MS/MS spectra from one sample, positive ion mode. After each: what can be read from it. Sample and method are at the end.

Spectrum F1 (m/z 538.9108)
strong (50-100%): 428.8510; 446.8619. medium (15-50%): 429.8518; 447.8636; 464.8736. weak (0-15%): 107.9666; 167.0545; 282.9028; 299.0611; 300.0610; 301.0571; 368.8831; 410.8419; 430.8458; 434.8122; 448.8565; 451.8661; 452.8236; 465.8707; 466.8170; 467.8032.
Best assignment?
Reads as inorganic or metal-containing ion. Elutes at 4.6 min.

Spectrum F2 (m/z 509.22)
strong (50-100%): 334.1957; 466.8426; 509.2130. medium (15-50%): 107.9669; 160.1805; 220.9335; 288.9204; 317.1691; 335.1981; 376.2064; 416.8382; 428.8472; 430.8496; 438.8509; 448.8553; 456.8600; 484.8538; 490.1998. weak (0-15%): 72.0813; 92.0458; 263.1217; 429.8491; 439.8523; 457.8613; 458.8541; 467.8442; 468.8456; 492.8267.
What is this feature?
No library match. No formula scored well. Low-mass fragments fit 160.1805 C8H22N3+, 72.0813 C4H10N+. Elutes at 4.6 min.

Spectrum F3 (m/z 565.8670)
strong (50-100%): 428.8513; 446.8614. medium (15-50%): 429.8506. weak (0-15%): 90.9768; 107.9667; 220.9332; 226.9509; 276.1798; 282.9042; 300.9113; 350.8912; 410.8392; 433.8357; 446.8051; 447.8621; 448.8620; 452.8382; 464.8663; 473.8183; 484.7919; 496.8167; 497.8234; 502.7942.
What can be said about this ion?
Reads as inorganic or metal-containing ion. Elutes at 4.6 min.

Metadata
Species: Nostoc punctiforme
Instrument: Q Exactive
Preparation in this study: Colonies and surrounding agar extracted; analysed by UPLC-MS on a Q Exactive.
Extract: colony and surrounding agar
Genotype: wild type
Strain: ATCC 29133 (PCC 73102)
Dataset: Nostoc punctiforme ATCC 29133
Repository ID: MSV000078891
